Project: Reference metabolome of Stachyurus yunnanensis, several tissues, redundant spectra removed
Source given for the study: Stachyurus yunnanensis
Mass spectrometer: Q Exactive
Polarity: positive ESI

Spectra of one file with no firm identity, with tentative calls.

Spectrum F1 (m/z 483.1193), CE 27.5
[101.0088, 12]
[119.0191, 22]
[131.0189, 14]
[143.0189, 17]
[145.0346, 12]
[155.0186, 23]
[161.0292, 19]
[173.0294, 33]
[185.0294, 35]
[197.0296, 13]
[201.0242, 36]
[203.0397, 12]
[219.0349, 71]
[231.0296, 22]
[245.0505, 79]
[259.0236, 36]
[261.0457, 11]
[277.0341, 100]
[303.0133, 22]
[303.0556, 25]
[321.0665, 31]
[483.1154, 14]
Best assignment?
Precursor loses C6H10O5 to 321.0665, C6H12O6 to 303.0556. Candidate ion formulas, none certain: C22H24N2NaO7S+ (96% of fragment height).

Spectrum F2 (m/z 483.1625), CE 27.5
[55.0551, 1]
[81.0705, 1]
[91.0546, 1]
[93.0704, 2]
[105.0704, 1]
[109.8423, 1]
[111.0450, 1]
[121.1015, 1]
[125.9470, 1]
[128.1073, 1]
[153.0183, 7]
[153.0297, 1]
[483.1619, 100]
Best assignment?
Small ions: 153.0297 C6H5N2O3+, 128.1073 C7H14NO+, 121.1015 C9H13+, 105.0704 C8H9+, 93.0704 C7H9+, 91.0546 C7H7+, 81.0705 C6H9+.

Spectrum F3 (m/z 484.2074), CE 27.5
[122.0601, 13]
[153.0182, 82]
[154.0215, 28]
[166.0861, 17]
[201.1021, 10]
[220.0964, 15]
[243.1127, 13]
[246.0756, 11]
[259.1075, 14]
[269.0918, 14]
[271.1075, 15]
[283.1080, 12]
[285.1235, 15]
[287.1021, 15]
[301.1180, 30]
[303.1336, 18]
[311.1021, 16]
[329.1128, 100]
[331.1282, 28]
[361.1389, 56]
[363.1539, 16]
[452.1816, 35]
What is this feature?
Precursor loses CH4O to 452.1816. Ion C25H30N3O7+, likely [M+H]+ of C25H29N3O7; structure open. Estimated probability 0.82.

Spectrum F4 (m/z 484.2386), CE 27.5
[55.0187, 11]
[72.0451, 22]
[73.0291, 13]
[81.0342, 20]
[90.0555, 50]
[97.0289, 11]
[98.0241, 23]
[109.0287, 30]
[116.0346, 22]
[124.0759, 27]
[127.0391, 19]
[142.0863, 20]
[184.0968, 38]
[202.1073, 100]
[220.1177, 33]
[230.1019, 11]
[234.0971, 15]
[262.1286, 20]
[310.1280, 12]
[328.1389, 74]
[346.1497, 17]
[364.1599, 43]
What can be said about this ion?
Ion C20H38NO12+, likely [M+H]+ of C20H37NO12; structure open. Estimated probability 0.84.

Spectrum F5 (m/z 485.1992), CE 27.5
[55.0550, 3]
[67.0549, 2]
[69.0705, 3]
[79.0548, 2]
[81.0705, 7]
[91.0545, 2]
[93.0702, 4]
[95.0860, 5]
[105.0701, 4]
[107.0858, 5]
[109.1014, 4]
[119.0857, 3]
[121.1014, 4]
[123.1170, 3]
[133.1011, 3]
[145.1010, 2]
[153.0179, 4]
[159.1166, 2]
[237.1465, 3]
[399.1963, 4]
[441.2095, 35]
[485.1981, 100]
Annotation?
Precursor loses CO2 to 441.2095. Small ions: 121.1014 C9H13+, 119.0857 C9H11+, 109.1014 C8H13+, 107.0858 C8H11+, 105.0701 C8H9+, 95.0860 C7H11+, 93.0702 C7H9+, 81.0705 C6H9+. Candidate ion formulas, none certain: C21H34NaO11+ (88% of fragment height); C27H33O6S+ (88% of fragment height).

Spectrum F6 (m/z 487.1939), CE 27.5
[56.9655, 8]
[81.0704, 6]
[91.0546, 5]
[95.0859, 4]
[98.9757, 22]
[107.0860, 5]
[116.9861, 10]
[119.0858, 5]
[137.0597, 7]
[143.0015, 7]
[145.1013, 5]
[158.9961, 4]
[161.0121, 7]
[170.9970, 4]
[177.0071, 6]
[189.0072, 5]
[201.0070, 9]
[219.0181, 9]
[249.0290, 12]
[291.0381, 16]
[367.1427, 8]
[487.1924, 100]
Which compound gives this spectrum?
Small ions: 145.1013 C11H13+, 119.0858 C9H11+, 107.0860 C8H11+, 95.0859 C7H11+, 91.0546 C7H7+, 81.0704 C6H9+.

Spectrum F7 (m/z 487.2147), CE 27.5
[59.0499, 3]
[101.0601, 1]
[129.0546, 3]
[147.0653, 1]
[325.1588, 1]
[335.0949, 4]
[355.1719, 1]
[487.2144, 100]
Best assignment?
Precursor loses C5H8O4 to 355.1719. Small ions: 147.0653 C6H11O4+, 129.0546 C6H9O3+, 101.0601 C5H9O2+.

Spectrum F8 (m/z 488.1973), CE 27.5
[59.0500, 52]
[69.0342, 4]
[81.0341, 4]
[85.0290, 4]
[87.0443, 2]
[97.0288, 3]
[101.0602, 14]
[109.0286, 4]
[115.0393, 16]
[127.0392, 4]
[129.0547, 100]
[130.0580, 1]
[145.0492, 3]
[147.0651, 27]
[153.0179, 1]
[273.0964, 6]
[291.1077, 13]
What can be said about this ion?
Ion formula probably C18H34NO14+. Estimated probability 0.88.
Chance of each structure for C18H30O14 [M+NH4]+: CC(CCC(=O)OCC1(OC2OC(CO)C(O)C(O)C2O)OC(CO)C(O)C1O)C(=O)O (17%); O=C(O)CCCCC(=O)OCC1(OC2OC(CO)C(O)C(O)C2O)OC(CO)C(O)C1O (8%); OCC1CC(O)C(O)C(OC2C(CO)OC(OC3C(CO)OC4OC4C3O)C(O)C2O)O1 (6%); something else (69%)
